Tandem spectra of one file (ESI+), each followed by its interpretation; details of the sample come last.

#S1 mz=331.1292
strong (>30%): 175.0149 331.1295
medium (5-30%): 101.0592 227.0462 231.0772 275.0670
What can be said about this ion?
Peaks explained: 275.0670 C11H16O6P+, 231.0772 C10H16O4P+, 227.0462 C10H12O4P+, 175.0149 C6H8O4P+, 101.0592 C5H9O2+. Best ion formula, uncertain: C15H24O6P+. tR 288 s.
Candidates for C15H23O6P [M+H]+, with the chance of each: 0.15 CCCCOP(=O)(OCC1(CO)COC1)Oc1ccccc1 (in silico); 0.85 other

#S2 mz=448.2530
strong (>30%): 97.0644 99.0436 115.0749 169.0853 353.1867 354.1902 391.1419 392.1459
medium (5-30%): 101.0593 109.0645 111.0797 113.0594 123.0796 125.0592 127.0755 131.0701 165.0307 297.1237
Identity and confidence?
Low-mass fragments fit 131.0701 C6H11O3+, 127.0755 C7H11O2+, 125.0592 C7H9O2+, 115.0749 C6H11O2+, 113.0594 C6H9O2+, 101.0593 C5H9O2+, 99.0436 C5H7O2+, 97.0644 C6H9O+. tR 294 s.

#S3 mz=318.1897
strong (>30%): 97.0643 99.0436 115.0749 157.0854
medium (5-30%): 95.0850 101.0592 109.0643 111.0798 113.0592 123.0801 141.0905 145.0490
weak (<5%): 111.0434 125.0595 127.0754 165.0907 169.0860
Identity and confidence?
Fragment formulas: 99.0436 C5H7O2+, 97.0643 C6H9O+. C15H28NO6+; most likely C15H24O6 as [M+NH4]+. No structure assigned. tR 288 s.
Candidates for C15H24O6 [M+NH4]+, with the chance of each: 0.11 CC=COC1C(C2COC(C)(C)O2)OC2OC(C)(C)OC21; 0.89 other

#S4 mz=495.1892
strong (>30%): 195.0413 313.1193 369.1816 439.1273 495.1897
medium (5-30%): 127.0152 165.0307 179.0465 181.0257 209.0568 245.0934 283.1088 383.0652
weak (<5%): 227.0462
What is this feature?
Candidate ion formulas, none certain: C21H37O9P2+ 0.83. Top candidate: [M+H]+ of C21H36O9P2. Assuming C21H37O9P2+: fragments: 439.1273 C17H29O9P2+, 369.1816 C19H30O5P+, 313.1193 C15H22O5P+, 283.1088 C14H20O4P+, 195.0413 C6H12O5P+, 181.0257 C5H10O5P+. Neutral losses: C4H8 to 439.1273. tR 280 s.

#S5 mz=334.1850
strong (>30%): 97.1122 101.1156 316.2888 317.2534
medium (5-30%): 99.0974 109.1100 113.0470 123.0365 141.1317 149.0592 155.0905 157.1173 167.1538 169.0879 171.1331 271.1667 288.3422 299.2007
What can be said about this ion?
Ion formula C15H28NO7+; adduct and structure open. This scan alone may not settle the call. Much of the strong signal is not assigned to this ion. tR 302 s.

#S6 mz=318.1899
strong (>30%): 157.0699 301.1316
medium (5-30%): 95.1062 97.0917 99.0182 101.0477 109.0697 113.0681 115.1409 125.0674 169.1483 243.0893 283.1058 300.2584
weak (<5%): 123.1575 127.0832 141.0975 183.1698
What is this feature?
Ion formula C15H28NO6+; adduct and structure open. This scan alone may not settle the call. Much of the strong signal is not assigned to this ion. tR 277 s.

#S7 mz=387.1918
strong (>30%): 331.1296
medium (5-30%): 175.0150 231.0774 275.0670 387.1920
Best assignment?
Best ion formula, uncertain: C22H23N6O+. Possibly formed in the source. tR 279 s.

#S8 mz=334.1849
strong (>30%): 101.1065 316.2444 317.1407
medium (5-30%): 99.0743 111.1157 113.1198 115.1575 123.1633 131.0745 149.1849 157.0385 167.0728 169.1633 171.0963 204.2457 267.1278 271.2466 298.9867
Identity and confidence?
Ion formula C15H28NO7+; adduct and structure open. This scan alone may not settle the call. Much of the strong signal is not assigned to this ion. tR 283 s.

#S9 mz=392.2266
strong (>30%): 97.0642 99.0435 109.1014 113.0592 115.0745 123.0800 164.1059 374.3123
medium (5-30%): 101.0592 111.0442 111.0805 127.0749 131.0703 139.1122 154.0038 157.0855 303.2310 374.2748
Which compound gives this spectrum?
Assigned ions: 115.0745 C6H11O2+, 113.0592 C6H9O2+, 99.0435 C5H7O2+, 97.0642 C6H9O+. Best ion formula, uncertain: C18H34NO8+. tR 295 s.

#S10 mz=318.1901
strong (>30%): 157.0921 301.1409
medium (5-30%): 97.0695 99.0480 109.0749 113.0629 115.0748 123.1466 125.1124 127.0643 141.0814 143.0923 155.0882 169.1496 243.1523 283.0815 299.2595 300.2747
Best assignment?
Ion formula C15H28NO6+; adduct and structure open. This scan alone may not settle the call. Much of the strong signal is not assigned to this ion. tR 298 s.

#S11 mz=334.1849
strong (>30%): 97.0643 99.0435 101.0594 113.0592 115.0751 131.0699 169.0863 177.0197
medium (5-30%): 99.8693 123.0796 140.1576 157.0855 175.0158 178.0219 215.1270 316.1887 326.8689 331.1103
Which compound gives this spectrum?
C15H28NO7+; most likely C15H24O7 as [M+NH4]+. No structure assigned. This scan alone may not settle the call. tR 283 s.

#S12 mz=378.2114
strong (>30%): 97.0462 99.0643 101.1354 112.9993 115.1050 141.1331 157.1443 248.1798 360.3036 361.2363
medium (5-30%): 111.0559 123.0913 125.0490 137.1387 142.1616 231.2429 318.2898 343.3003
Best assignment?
Best ion formula, uncertain: C17H32NO8+. This scan alone may not settle the call. Much of the strong signal is not assigned to this ion. tR 281 s.

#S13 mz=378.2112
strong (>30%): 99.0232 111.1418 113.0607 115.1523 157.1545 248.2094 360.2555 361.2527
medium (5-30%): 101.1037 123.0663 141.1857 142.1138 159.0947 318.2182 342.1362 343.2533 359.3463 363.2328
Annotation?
Best ion formula, uncertain: C17H32NO8+. This scan alone may not settle the call. Much of the strong signal is not assigned to this ion. tR 301 s.

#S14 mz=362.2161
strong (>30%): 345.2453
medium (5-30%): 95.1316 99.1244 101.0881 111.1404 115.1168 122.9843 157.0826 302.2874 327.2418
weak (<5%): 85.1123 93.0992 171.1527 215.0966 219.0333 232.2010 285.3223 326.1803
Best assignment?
Ion formula C17H32NO7+; adduct and structure open. This scan alone may not settle the call. Much of the strong signal is not assigned to this ion. tR 285 s.

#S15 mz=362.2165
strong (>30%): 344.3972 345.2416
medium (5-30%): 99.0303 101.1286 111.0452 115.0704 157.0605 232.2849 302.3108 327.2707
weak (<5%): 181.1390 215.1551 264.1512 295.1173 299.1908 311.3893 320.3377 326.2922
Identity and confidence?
Ion formula C17H32NO7+; adduct and structure open. This scan alone may not settle the call. Much of the strong signal is not assigned to this ion. tR 294 s.

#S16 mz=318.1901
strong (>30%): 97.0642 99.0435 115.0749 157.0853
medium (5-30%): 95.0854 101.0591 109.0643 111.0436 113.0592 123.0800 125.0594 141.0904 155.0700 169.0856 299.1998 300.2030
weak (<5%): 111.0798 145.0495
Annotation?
Assigned ions: 157.0853 C8H13O3+, 115.0749 C6H11O2+, 113.0592 C6H9O2+, 101.0591 C5H9O2+, 99.0435 C5H7O2+, 97.0642 C6H9O+. C15H28NO6+; most likely C15H24O6 as [M+NH4]+. No structure assigned. tR 297 s.
Candidates for C15H24O6 [M+NH4]+, with the chance of each: 0.11 CC=COC1C(C2COC(C)(C)O2)OC2OC(C)(C)OC21; 0.89 other

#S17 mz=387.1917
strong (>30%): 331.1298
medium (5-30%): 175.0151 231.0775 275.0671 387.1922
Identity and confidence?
Candidate ion formulas, none certain: C19H32O6P+ 0.56; C24H28NaO3+ 0.08. Assuming C19H32O6P+: peaks explained: 331.1298 C15H24O6P+, 175.0151 C6H8O4P+. Neutral losses: C4H8 to 331.1298. tR 287 s.

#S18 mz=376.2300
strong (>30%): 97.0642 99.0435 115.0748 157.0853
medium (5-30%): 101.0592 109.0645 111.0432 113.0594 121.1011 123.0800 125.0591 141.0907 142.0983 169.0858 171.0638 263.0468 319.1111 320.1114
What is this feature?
C18H34NO7+; most likely C18H30O7 as [M+NH4]+. No structure assigned. tR 295 s.

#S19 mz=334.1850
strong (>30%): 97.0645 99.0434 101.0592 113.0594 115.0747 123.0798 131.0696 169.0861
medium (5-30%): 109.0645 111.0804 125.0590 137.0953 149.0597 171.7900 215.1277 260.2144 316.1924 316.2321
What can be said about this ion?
C15H28NO7+; most likely C15H24O7 as [M+NH4]+. No structure assigned. This scan alone may not settle the call. tR 301 s.

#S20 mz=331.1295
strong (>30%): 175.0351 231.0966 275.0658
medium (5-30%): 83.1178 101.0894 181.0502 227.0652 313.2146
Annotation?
Best ion formula, uncertain: C18H15N6O+. Possibly formed in the source. tR 280 s.

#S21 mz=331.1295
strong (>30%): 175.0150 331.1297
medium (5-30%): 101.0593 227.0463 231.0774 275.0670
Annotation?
Fragment formulas: 275.0670 C11H16O6P+, 231.0774 C10H16O4P+, 175.0150 C6H8O4P+, 101.0593 C5H9O2+. Best ion formula, uncertain: C15H24O6P+. tR 279 s.
Candidates for C15H23O6P [M+H]+, with the chance of each: 0.15 CCCCOP(=O)(OCC1(CO)COC1)Oc1ccccc1 (in silico); 0.85 other

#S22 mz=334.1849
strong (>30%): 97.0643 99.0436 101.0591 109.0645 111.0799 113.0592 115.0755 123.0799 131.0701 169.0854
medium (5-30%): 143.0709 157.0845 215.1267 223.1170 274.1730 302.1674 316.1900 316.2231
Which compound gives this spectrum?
C15H28NO7+; most likely C15H24O7 as [M+NH4]+. No structure assigned. This scan alone may not settle the call. tR 290 s.

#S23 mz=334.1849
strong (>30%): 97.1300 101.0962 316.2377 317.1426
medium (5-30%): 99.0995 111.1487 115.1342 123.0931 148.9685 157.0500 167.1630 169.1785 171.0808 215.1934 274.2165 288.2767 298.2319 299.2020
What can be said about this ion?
Ion formula C15H28NO7+; adduct and structure open. This scan alone may not settle the call. Much of the strong signal is not assigned to this ion. tR 291 s.

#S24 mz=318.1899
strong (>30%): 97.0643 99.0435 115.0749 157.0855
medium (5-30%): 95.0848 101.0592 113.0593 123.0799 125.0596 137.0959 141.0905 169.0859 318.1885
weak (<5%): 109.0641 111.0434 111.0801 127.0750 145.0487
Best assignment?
Fragment formulas: 99.0435 C5H7O2+, 97.0643 C6H9O+. C15H28NO6+; most likely C15H24O6 as [M+NH4]+. No structure assigned. tR 277 s.
Candidates for C15H24O6 [M+NH4]+, with the chance of each: 0.11 CC=COC1C(C2COC(C)(C)O2)OC2OC(C)(C)OC21; 0.89 other

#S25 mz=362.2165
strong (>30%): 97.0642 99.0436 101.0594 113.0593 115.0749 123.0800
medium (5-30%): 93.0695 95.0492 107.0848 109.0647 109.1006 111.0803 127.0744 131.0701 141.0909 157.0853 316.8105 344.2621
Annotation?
Fragments: 113.0593 C6H9O2+, 101.0594 C5H9O2+, 99.0436 C5H7O2+, 97.0642 C6H9O+. C17H32NO7+; most likely C17H28O7 as [M+NH4]+. No structure assigned. tR 293 s.

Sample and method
Organism: Homo sapiens
MS platform: LTQ Velos ETD
Method: LC-MS/MS lipidomics positive mode
Material: blood plasma
Clinical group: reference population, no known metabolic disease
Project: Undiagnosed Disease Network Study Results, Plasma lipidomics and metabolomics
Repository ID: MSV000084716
